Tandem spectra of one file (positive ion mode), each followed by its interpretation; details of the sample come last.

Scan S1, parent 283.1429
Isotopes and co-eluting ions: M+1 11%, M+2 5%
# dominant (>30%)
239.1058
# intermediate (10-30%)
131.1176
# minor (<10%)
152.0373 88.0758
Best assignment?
Fragments with one fitting formula: 131.1176 C6H15N2O+, 88.0758 C4H10NO+. Candidate ion formulas, none certain: C17H19N2O2+, score 0.44. Retention time: 586 s. CE 50.

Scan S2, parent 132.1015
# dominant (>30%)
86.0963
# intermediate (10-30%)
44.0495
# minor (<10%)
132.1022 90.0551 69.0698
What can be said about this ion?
[M+H]+ of C6H13NO2; probably Leucine, CC(C)CC(N)C(=O)O or a near isomer. Class: Carboxylic acids and derivatives. Retention time: 587 s. CE 50.
Peaks:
44.0495 C2H6N+
69.0698 C5H9+
86.0963 C5H12N+
90.0551 C3H8NO2+
132.1022 precursor
Candidates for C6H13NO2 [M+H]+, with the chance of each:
Leucine, CC(C)CC(N)C(=O)O 0.82
other 0.18

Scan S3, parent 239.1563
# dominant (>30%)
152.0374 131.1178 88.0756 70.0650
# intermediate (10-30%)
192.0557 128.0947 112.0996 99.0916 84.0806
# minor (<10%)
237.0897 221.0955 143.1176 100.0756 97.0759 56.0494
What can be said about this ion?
Fragments with one fitting formula: 99.0916 C5H11N2+, 97.0759 C5H9N2+, 84.0806 C5H10N+, 70.0650 C4H8N+. Often a marker: 84.0806 (lysine or pipecolate immonium), 70.0650 (proline immonium); isomers are possible. The spectrum may be mixed. Retention time: 589 s. CE 50.

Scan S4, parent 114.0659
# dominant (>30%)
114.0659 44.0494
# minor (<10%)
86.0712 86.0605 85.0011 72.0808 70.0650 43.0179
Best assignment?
[M+H]+ of C4H7N3O, probably Creatinine, CN1CC(=O)NC1=N. Class: Carboxylic acids and derivatives. Retention time: 587 s. CE 50.
Peaks:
43.0179 C2H3O+
44.0494 C2H6N+
86.0712 C3H8N3+
114.0659 precursor
Candidates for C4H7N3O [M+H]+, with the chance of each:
Creatinine, CN1CC(=O)NC1=N 0.87
other 0.13

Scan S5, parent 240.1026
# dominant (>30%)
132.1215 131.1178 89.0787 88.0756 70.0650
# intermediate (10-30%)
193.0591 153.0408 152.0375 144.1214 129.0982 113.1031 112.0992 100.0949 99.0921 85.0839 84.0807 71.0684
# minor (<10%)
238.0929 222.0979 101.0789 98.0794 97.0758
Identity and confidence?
Fragments with one fitting formula: 131.1178 C6H15N2O+, 97.0758 C5H9N2+, 88.0756 C4H10NO+, 84.0807 C5H10N+, 70.0650 C4H8N+. Often a marker: 70.0650 (proline immonium); isomers are possible. The spectrum may be mixed. Retention time: 586 s. CE 50.

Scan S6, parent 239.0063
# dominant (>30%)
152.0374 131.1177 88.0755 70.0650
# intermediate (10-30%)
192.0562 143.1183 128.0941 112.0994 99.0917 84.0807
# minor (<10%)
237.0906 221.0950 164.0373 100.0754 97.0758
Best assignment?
Unknown. The spectrum may be mixed. Retention time: 587 s. CE 50.

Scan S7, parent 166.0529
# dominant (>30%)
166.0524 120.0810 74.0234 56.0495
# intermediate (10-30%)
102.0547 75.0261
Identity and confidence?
[M+H]+ of C5H11NO3S, probably Methionine sulfoxide, C[S+]([O-])CCC(N)C(=O)O. Class: Carboxylic acids and derivatives. Retention time: 584 s. CE 50.
Peaks:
56.0495 C3H6N+
74.0234 C2H4NO2+
102.0547 C4H8NO2+ (*CCC(N)C(=O)O)
166.0524 precursor
Candidates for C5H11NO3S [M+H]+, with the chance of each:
Methionine sulfoxide, C[S+]([O-])CCC(N)C(=O)O 0.87
other 0.13

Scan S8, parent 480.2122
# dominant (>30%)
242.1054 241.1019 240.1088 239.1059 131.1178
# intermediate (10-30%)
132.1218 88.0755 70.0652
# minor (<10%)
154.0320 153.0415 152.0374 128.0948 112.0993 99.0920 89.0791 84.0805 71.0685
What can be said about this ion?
Fragments with one fitting formula: 131.1178 C6H15N2O+, 99.0920 C5H11N2+, 88.0755 C4H10NO+, 70.0652 C4H8N+. The spectrum may be mixed. Retention time: 587 s. CE 50.

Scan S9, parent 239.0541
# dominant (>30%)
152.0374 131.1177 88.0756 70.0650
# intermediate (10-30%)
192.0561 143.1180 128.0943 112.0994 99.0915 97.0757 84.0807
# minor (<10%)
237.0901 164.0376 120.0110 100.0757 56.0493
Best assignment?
Fragments with one fitting formula: 88.0756 C4H10NO+, 56.0493 C3H6N+. The spectrum may be mixed. Retention time: 588 s. CE 50.

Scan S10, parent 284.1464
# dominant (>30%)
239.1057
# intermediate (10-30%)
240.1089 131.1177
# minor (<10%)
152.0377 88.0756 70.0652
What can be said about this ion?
Fragments with one fitting formula: 131.1177 C6H15N2O+, 88.0756 C4H10NO+, 70.0652 C4H8N+. The spectrum may be mixed. Retention time: 587 s. CE 50.

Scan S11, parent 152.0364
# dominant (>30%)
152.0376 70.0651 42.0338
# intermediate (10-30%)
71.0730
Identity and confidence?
Ion C4H10NO3S+, likely [M+H]+ of C4H9NO3S; structure open. Retention time: 587 s. CE 50.
Peaks:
42.0338 C2H4N+
70.0651 C4H8N+
152.0376 precursor

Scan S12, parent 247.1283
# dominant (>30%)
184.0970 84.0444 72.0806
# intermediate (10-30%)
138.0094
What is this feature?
Ion C10H19N2O5+, likely [M+H]+ of C10H18N2O5; structure open. Class: Carboxylic acids and derivatives. Retention time: 585 s. CE 50.
Peaks:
72.0806 C4H10N+
84.0444 C4H6NO+
184.0970 C9H14NO3+
Candidates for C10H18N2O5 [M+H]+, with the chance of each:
gamma-glutamylvaline, CC(C)C(NC(=O)CCC(N)C(=O)O)C(=O)O 0.20
2-amino-5-[[(1S)-1-carboxybutyl]amino]-5-oxopentanoic acid, CCCC(NC(=O)CCC(N)C(=O)O)C(=O)O 0.04
Val-Glu, CC(C)C(N)C(=O)NC(CCC(=O)O)C(=O)O 0.04
other 0.72

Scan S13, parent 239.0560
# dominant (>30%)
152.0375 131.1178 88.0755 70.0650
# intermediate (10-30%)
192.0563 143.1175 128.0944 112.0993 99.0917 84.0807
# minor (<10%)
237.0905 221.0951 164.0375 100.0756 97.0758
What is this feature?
Fragments with one fitting formula: 100.0756 C5H10NO+, 97.0758 C5H9N2+, 84.0807 C5H10N+, 70.0650 C4H8N+. Often a marker: 84.0807 (lysine or pipecolate immonium), 70.0650 (proline immonium); isomers are possible. The spectrum may be mixed. Retention time: 587 s. CE 50.

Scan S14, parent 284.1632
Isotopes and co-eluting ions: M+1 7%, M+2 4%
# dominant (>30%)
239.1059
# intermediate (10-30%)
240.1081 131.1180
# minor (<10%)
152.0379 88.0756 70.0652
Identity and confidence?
Neutral losses: C2H7N to 239.1059. Candidate ion formulas, none certain: C10H26N3O4S+, score 0.74; C18H22NO2+, score 0.26. Top candidate: [M+H]+ of C10H25N3O4S. Assuming C10H26N3O4S+: fragments: 239.1059 C8H19N2O4S+, 152.0379 C4H10NO3S+, 131.1180 C6H15N2O+, 88.0756 C4H10NO+, 70.0652 C4H8N+. Retention time: 586 s. CE 50.

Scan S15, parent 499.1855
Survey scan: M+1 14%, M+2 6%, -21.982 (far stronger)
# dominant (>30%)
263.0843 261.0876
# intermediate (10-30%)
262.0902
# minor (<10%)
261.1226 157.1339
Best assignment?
Ion formula probably C16H36N4NaO8S2+. Retention time: 585 s. CE 50.
Peaks:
157.1339 C8H17N2O+
261.1226 C14H17N2O3+

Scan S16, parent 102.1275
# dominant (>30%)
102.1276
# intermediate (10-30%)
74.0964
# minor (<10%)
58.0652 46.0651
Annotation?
[M+H]+ of C6H15N, probably Triethylamine, CCN(CC)CC. Class: Organonitrogen compounds. Retention time: 588 s. CE 50.
Peaks:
46.0651 C2H8N+
58.0652 C3H8N+
74.0964 C4H12N+
102.1276 precursor
Candidates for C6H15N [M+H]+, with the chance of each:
Triethylamine, CCN(CC)CC 0.71
other 0.29

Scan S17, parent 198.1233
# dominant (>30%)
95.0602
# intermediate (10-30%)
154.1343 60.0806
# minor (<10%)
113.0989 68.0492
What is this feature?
[M+H]+ of C9H15N3O2, probably Hercynine, C[N+](C)(C)C(Cc1cnc[nH]1)C(=O)[O-]. Class: Carboxylic acids and derivatives. Retention time: 586 s. CE 50.
Peaks:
60.0806 C3H10N+ protonated trimethylamine
68.0492 C4H6N+
95.0602 C5H7N2+
154.1343 C8H16N3+
Candidates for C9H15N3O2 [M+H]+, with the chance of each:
Hercynine, C[N+](C)(C)C(Cc1cnc[nH]1)C(=O)[O-] 0.71
other 0.29

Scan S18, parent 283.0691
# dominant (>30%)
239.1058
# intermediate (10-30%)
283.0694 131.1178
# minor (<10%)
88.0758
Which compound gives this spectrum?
Fragments with one fitting formula: 131.1178 C6H15N2O+, 88.0758 C4H10NO+. The spectrum may be mixed. Retention time: 589 s. CE 50.

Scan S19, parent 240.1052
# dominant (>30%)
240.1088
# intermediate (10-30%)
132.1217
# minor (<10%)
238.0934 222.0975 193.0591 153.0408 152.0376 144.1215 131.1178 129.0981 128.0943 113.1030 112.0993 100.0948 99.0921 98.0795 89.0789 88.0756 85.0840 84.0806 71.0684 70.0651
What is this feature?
Fragments with one fitting formula: 88.0756 C4H10NO+, 84.0806 C5H10N+, 70.0651 C4H8N+. Often a marker: 84.0806 (lysine or pipecolate immonium), 70.0651 (proline immonium); isomers are possible. The spectrum may be mixed. Retention time: 587 s. CE 50.

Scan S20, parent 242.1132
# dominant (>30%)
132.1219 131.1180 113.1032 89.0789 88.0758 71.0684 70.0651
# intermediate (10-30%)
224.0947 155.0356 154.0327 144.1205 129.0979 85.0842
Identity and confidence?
Fragments with one fitting formula: 131.1180 C6H15N2O+, 88.0758 C4H10NO+, 70.0651 C4H8N+. Often a marker: 70.0651 (proline immonium); isomers are possible. The spectrum may be mixed. Retention time: 588 s. CE 50.

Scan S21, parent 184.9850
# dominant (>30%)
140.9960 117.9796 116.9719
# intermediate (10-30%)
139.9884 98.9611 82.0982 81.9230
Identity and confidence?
Likely inorganic or metal-containing ion. Retention time: 588 s. CE 50.

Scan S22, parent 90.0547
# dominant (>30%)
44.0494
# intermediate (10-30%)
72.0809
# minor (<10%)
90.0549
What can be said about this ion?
[M+H]+ of C3H7NO2; best candidate, uncertain: Alanine, CC(N)C(=O)O. Class: Carboxylic acids and derivatives. Retention time: 589 s. CE 50.
Peaks:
44.0494 C2H6N+
90.0549 precursor
Candidates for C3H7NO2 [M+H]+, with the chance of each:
Alanine, CC(N)C(=O)O 0.51
Sarcosine, CNCC(=O)O 0.13
other 0.36

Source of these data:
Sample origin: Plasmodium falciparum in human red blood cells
MS platform: Thermo Orbitrap Exploris 240
Treatment: vehicle (DMSO)
Health: infected
Material: red blood cells
Time: 8 h
Strain: PfD7-GFP
This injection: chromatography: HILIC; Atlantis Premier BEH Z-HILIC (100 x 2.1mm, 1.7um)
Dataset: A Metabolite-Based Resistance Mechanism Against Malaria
